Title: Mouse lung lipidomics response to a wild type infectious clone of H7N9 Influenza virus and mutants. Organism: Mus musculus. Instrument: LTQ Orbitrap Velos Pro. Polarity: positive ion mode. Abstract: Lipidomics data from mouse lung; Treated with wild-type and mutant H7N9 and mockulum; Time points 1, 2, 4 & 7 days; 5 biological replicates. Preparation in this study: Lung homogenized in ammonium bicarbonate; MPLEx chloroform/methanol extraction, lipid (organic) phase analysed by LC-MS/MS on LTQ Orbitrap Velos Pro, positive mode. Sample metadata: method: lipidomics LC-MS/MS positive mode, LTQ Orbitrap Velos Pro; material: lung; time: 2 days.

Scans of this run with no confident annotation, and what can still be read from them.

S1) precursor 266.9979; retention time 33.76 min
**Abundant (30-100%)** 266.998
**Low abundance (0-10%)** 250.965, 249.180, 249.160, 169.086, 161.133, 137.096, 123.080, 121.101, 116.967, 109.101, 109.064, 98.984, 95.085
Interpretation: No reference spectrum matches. No confident formula.

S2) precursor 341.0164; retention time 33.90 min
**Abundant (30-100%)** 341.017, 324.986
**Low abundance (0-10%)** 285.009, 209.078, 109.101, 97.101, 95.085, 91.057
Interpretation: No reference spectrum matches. Tentative formulas, best first: C10H15O9P2+ 0.29. Fragments with one fitting formula: 95.085 C7H11+.

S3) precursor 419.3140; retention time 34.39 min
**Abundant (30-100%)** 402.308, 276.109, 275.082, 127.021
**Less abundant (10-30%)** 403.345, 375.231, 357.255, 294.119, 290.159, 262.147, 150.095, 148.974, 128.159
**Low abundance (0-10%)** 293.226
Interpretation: Ion formula probably C26H43O4+. A better scan would help confirm this. Some main peaks are unassigned, so the spectrum may be mixed.

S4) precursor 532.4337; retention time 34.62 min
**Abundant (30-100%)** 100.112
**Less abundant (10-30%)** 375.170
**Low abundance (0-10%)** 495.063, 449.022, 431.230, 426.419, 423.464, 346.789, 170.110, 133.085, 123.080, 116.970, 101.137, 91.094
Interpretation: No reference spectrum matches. Tentative formulas, best first: C33H58NO4+ 0.10. Fragments with one fitting formula: 100.112 C6H14N+.

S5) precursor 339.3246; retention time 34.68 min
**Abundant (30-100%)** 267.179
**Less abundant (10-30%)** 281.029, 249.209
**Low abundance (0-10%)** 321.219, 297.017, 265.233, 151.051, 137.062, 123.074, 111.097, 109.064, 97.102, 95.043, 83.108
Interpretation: Composition C22H43O2+; not identified further. A better scan would help confirm this. Some main peaks are unassigned, so the spectrum may be mixed.

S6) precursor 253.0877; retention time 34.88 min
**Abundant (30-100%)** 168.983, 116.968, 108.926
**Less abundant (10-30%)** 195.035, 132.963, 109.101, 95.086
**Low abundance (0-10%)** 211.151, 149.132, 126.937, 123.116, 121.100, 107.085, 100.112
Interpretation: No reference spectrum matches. No confident formula. Fragments with one fitting formula: 149.132 C11H17+, 123.116 C9H15+, 109.101 C8H13+, 107.085 C8H11+, 95.086 C7H11+.

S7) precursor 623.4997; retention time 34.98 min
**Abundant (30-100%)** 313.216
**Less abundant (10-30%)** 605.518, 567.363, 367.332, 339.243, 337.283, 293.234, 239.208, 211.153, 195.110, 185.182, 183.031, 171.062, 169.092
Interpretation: Composition C41H67O4+; not identified further. A better scan would help confirm this. Some main peaks are unassigned, so the spectrum may be mixed.

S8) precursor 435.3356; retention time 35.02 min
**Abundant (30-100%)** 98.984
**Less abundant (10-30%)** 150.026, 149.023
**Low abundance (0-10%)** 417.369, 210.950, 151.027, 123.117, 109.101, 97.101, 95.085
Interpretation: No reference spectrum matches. No confident formula. Fragments with one fitting formula: 109.101 C8H13+, 95.085 C7H11+.

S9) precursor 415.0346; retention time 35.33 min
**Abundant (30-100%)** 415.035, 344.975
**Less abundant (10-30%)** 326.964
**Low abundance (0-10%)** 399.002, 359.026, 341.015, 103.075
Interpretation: Reads as inorganic or metal-containing ion.

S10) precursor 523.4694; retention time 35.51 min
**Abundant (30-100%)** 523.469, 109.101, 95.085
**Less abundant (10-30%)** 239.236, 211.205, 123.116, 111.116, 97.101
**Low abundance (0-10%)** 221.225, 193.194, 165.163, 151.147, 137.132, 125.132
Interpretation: Ion formula probably C33H63O4+.
Assigned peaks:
523.469 C33H63O4+ (precursor)
239.236 C16H31O+
211.205 C14H27O+
193.194 C14H25+
151.147 C11H19+
137.132 C10H17+
125.132 C9H17+
123.116 C9H15+
111.116 C8H15+
109.101 C8H13+
97.101 C7H13+
95.085 C7H11+

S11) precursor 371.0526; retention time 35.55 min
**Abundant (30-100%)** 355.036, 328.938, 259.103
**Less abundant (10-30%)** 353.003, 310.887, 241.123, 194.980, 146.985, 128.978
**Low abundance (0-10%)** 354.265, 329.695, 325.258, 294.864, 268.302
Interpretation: Reads as metal adduct ion. A better scan would help confirm this.

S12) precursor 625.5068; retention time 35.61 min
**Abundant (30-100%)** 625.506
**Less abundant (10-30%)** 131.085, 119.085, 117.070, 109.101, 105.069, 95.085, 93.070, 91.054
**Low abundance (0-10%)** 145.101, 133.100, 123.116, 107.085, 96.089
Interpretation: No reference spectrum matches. No confident formula. Fragments with one fitting formula: 145.101 C11H13+, 133.100 C10H13+, 131.085 C10H11+, 123.116 C9H15+, 119.085 C9H11+, 117.070 C9H9+, 109.101 C8H13+, 107.085 C8H11+, 105.069 C8H9+, 95.085 C7H11+, 93.070 C7H9+, 91.054 C7H7+.

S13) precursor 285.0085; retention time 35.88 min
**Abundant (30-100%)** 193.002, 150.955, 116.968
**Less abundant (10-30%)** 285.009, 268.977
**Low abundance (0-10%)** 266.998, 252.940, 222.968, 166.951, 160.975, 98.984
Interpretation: Reads as inorganic or metal-containing ion.

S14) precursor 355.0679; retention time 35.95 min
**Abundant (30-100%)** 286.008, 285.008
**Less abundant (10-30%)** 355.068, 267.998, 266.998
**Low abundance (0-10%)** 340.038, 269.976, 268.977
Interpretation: Reads as siloxane background ion. A better scan would help confirm this.

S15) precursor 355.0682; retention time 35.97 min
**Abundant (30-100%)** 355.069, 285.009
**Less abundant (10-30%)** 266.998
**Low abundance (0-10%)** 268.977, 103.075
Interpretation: Reads as siloxane background ion.

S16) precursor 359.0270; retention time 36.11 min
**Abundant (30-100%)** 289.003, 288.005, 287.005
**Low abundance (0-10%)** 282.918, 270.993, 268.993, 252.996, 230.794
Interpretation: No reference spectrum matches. Tentative formulas, best first: C11H11N4O8S+ 0.32.

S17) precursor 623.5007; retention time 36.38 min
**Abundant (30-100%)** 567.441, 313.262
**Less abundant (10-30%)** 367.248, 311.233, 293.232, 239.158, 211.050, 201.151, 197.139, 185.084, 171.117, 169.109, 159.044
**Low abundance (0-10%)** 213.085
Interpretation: Composition C41H67O4+; not identified further. A better scan would help confirm this. Some main peaks are unassigned, so the spectrum may be mixed.

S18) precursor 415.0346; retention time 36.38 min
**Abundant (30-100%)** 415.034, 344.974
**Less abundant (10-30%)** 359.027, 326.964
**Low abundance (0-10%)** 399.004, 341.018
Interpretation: Reads as inorganic or metal-containing ion.

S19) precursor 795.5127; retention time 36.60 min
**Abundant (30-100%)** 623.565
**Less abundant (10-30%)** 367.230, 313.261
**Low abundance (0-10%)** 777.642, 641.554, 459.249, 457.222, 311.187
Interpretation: Ion C44H76O10P+, likely [M+H-H2O]+ of C44H77O11P; structure open. Likely class: Glycerophospholipids. A better scan would help confirm this.
Assigned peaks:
459.249 C23H40O7P+

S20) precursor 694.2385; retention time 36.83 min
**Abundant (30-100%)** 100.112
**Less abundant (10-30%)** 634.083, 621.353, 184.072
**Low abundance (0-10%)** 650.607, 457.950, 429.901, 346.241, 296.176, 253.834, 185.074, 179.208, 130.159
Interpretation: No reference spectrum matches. No confident formula. Fragments with one fitting formula: 130.159 C8H20N+, 100.112 C6H14N+.

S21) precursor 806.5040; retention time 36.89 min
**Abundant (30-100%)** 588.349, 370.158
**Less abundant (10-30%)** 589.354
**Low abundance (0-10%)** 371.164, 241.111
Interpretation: Ion C48H69N3NaO6+, likely [M+Na]+ of C48H69N3O6; structure open. A better scan would help confirm this.
Candidates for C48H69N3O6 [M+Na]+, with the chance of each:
0.30 Irganox 3114, CC(C)(C)c1cc(Cn2c(=O)n(Cc3cc(C(C)(C)C)c(O)c(C(C)(C)C)c3)c(=O)n(Cc3cc(C(C)(C)C)c(O)c(C(C)(C)C)c3)c2=O)cc(C(C)(C)C)c1O
0.70 not listed
Assigned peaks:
588.349 C34H49N2NaO5+•
370.158 C28H20N+

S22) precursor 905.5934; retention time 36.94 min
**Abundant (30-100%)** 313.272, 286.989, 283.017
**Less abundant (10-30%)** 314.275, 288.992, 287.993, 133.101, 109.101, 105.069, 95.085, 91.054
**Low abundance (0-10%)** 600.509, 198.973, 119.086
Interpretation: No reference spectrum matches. No confident formula. Fragments with one fitting formula: 133.101 C10H13+, 119.086 C9H11+, 109.101 C8H13+, 105.069 C8H9+, 95.085 C7H11+, 91.054 C7H7+.

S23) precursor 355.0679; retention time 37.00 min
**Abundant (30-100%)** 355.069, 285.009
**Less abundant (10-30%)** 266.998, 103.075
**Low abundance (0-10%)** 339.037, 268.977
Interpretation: Reads as siloxane background ion.

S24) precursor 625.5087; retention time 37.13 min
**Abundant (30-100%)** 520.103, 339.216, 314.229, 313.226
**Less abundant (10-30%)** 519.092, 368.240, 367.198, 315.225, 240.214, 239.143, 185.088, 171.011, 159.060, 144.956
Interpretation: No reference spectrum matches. No confident formula.

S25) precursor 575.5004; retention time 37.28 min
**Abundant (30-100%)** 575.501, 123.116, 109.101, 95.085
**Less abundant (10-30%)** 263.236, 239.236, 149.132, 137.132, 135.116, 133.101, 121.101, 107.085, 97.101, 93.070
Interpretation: Ion formula probably C37H67O4+.
Assigned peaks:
575.501 C37H67O4+ (precursor)
263.236 C18H31O+
239.236 C16H31O+
149.132 C11H17+
137.132 C10H17+
135.116 C10H15+
133.101 C10H13+
123.116 C9H15+
121.101 C9H13+
109.101 C8H13+
107.085 C8H11+
97.101 C7H13+
95.085 C7H11+
93.070 C7H9+

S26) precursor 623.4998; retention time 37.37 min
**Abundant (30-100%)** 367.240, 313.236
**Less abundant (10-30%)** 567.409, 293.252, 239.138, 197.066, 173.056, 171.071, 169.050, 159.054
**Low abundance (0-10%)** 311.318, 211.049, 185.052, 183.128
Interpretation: Composition C41H67O4+; not identified further. A better scan would help confirm this.

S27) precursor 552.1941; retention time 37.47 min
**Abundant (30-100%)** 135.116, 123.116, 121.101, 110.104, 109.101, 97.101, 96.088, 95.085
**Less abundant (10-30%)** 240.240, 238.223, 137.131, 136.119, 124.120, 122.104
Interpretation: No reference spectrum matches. No confident formula. Fragments with one fitting formula: 137.131 C10H17+, 135.116 C10H15+, 123.116 C9H15+, 121.101 C9H13+, 109.101 C8H13+, 97.101 C7H13+, 95.085 C7H11+.

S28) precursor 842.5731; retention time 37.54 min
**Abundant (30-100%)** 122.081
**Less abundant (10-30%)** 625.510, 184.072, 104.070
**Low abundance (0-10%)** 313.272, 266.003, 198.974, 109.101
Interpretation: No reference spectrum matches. No confident formula. Fragments with one fitting formula: 122.081 C4H12NO3+, 104.070 C4H10NO2+.

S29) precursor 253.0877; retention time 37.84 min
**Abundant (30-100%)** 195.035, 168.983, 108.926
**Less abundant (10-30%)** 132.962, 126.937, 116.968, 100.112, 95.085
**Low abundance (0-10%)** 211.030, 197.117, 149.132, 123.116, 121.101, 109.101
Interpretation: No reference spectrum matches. No confident formula. Fragments with one fitting formula: 149.132 C11H17+, 123.116 C9H15+, 121.101 C9H13+, 109.101 C8H13+, 95.085 C7H11+.
